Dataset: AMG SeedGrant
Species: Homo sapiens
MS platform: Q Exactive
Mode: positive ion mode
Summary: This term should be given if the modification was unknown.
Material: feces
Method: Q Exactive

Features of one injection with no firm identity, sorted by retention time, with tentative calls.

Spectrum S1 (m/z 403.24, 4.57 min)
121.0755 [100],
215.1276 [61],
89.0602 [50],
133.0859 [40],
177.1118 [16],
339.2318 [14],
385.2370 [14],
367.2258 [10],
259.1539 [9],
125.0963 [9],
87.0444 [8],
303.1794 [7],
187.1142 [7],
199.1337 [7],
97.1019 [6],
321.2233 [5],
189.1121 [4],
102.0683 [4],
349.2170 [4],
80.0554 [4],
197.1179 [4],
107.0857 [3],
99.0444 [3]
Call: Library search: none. No formula scored well. Fragments with one fitting formula: 121.0755 C7H9N2+, 97.1019 C7H13+, 89.0602 C4H9O2+, 87.0444 C4H7O2+. Commonly read as 89.0602 (polyethylene glycol unit), though other structures fit.

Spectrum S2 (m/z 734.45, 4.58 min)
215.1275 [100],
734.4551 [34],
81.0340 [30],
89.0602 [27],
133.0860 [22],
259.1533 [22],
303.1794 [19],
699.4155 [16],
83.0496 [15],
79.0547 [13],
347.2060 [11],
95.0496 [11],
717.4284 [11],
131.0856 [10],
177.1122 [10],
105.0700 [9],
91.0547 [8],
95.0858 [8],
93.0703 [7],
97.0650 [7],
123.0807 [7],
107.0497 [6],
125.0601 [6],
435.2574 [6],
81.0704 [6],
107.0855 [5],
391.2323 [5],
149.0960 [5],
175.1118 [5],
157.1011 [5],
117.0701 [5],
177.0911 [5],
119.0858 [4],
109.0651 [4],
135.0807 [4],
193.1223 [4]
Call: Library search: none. No formula scored well. Fragments with one fitting formula: 95.0496 C6H7O+, 89.0602 C4H9O2+, 83.0496 C5H7O+, 81.0340 C5H5O+, 79.0547 C6H7+. Commonly read as 89.0602 (polyethylene glycol unit), though other structures fit.

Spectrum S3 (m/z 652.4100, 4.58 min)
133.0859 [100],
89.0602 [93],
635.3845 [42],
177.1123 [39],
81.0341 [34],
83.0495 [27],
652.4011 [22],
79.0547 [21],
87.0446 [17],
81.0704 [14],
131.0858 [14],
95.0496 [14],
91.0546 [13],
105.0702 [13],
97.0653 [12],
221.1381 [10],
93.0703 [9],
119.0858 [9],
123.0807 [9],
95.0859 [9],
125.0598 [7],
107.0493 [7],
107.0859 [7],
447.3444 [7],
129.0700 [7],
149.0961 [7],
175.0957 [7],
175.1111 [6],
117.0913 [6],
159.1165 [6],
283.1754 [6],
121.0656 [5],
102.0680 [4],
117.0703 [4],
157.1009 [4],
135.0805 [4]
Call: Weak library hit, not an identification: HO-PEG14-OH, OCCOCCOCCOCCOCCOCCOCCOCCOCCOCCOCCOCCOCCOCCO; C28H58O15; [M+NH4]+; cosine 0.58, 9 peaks. No formula scored well. Fragments with one fitting formula: 89.0602 C4H9O2+, 87.0446 C4H7O2+, 83.0495 C5H7O+, 81.0341 C5H5O+, 79.0547 C6H7+. Commonly read as 89.0602 (polyethylene glycol unit), though other structures fit.

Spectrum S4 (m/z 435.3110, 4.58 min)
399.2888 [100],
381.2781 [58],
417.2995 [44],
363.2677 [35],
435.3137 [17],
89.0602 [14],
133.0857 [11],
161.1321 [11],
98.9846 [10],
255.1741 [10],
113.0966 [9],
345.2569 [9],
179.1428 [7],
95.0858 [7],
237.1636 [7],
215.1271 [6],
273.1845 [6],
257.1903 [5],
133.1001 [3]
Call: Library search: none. No formula scored well. Fragments with one fitting formula: 161.1321 C12H17+, 113.0966 C7H13O+, 95.0858 C7H11+, 89.0602 C4H9O2+.

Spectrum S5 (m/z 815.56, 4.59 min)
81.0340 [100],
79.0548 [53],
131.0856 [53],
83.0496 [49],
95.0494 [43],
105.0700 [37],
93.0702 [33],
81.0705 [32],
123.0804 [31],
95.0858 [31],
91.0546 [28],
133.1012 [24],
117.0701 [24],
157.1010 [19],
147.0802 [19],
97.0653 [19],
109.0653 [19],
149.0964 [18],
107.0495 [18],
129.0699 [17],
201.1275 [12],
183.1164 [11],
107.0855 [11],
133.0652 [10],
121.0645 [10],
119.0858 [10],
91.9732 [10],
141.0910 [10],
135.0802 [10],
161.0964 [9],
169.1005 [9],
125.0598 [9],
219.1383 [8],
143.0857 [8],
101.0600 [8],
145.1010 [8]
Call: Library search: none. No formula scored well. Fragments with one fitting formula: 131.0856 C10H11+, 105.0700 C8H9+, 83.0496 C5H7O+, 81.0340 C5H5O+, 79.0548 C6H7+.

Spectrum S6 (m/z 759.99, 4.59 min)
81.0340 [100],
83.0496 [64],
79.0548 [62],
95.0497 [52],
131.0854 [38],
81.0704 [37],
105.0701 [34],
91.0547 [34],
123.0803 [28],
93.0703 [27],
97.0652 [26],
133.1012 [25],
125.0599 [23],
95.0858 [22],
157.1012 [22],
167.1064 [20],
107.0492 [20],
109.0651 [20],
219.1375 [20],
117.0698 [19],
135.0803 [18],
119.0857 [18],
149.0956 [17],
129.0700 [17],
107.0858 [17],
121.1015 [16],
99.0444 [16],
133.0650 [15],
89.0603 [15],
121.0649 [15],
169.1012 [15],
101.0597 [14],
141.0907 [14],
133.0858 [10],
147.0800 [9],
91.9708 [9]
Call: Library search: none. No formula scored well. Fragments with one fitting formula: 131.0854 C10H11+, 95.0497 C6H7O+, 83.0496 C5H7O+, 81.0340 C5H5O+, 79.0548 C6H7+.

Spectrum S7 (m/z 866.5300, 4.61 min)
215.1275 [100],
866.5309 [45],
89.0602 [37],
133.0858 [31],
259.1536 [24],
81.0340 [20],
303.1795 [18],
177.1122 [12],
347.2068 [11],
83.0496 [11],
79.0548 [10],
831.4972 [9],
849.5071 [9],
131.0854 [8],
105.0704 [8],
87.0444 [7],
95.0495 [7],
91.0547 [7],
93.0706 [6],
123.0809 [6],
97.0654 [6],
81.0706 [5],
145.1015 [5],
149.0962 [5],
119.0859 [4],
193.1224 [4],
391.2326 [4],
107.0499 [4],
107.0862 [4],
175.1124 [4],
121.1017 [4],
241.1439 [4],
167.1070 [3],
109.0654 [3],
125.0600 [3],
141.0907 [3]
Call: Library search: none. No formula scored well. Fragments with one fitting formula: 131.0854 C10H11+, 89.0602 C4H9O2+, 83.0496 C5H7O+, 81.0340 C5H5O+, 79.0548 C6H7+. Commonly read as 89.0602 (polyethylene glycol unit), though other structures fit.

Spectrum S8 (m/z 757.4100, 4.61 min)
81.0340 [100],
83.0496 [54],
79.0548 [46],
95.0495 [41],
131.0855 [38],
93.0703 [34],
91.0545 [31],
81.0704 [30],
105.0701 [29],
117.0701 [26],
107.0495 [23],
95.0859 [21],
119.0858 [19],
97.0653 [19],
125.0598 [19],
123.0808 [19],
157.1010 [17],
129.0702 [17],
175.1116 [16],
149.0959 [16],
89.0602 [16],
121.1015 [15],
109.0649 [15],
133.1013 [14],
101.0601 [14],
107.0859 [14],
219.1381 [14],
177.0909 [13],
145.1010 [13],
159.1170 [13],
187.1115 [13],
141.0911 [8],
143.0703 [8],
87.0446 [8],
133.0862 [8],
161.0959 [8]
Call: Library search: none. No formula scored well. Fragments with one fitting formula: 131.0855 C10H11+, 95.0495 C6H7O+, 83.0496 C5H7O+, 81.0340 C5H5O+, 79.0548 C6H7+.

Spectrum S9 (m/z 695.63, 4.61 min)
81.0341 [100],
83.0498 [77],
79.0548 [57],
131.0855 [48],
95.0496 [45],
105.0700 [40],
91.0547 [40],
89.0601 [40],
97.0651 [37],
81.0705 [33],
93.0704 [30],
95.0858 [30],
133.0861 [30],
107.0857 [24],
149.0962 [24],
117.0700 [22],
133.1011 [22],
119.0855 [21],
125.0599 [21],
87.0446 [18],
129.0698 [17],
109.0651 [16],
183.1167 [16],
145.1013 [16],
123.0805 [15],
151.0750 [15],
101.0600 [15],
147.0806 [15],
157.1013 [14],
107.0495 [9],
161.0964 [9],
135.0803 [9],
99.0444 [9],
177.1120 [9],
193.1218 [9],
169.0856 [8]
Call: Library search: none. No formula scored well. Fragments with one fitting formula: 131.0855 C10H11+, 95.0496 C6H7O+, 83.0498 C5H7O+, 81.0341 C5H5O+, 79.0548 C6H7+.

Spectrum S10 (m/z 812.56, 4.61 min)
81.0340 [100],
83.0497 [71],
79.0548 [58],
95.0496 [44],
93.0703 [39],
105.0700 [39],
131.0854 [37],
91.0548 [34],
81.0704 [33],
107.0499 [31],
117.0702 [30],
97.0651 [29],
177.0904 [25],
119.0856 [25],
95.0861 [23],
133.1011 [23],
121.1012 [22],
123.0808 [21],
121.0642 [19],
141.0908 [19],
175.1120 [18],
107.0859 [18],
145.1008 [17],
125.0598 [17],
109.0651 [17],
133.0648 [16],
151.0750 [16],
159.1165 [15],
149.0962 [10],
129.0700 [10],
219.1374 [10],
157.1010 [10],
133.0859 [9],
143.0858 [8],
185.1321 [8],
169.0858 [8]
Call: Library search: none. No formula scored well. Fragments with one fitting formula: 95.0496 C6H7O+, 93.0703 C7H9+, 83.0497 C5H7O+, 81.0340 C5H5O+, 79.0548 C6H7+.

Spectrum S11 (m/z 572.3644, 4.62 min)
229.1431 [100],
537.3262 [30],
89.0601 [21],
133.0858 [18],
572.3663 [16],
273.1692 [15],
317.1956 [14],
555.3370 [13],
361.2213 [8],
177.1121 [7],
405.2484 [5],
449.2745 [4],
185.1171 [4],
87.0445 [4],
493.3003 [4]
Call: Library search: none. No formula scored well. Fragments with one fitting formula: 89.0601 C4H9O2+. Commonly read as 89.0601 (polyethylene glycol unit), though other structures fit.

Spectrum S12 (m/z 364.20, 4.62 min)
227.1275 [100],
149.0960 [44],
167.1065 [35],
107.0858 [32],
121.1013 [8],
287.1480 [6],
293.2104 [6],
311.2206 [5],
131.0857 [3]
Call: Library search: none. No formula scored well. Fragments with one fitting formula: 121.1013 C9H13+, 107.0858 C8H11+.

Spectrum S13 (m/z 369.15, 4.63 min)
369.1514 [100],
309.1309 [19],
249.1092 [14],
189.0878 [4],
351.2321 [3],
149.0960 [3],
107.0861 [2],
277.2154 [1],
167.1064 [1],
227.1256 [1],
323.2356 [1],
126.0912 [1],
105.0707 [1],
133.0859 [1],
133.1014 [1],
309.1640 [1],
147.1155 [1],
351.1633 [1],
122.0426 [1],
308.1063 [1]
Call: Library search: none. No formula scored well. Fragments with one fitting formula: 107.0861 C8H11+.

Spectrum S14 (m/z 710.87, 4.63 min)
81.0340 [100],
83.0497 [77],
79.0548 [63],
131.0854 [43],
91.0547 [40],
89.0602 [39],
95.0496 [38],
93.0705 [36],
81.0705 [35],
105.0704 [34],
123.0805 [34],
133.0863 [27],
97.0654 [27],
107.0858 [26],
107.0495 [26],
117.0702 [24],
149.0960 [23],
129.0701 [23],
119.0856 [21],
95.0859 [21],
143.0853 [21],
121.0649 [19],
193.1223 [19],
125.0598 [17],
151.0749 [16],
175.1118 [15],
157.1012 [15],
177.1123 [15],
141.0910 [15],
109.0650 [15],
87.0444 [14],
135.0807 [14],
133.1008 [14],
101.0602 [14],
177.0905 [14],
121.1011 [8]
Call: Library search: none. No formula scored well. Fragments with one fitting formula: 131.0854 C10H11+, 91.0547 C7H7+, 83.0497 C5H7O+, 81.0340 C5H5O+, 79.0548 C6H7+. Commonly read as 91.0547 (benzyl or tropylium), though other structures fit.

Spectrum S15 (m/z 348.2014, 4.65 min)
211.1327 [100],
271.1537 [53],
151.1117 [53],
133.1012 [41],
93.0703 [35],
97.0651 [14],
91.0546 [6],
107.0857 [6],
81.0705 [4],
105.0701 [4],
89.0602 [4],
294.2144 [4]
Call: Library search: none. No formula scored well. Fragments with one fitting formula: 107.0857 C8H11+, 97.0651 C6H9O+, 93.0703 C7H9+, 91.0546 C7H7+.

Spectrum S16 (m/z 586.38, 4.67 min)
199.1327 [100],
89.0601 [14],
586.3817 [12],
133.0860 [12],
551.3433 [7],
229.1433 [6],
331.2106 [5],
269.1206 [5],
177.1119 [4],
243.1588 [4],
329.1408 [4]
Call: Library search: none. No formula scored well. Fragments with one fitting formula: 89.0601 C4H9O2+.
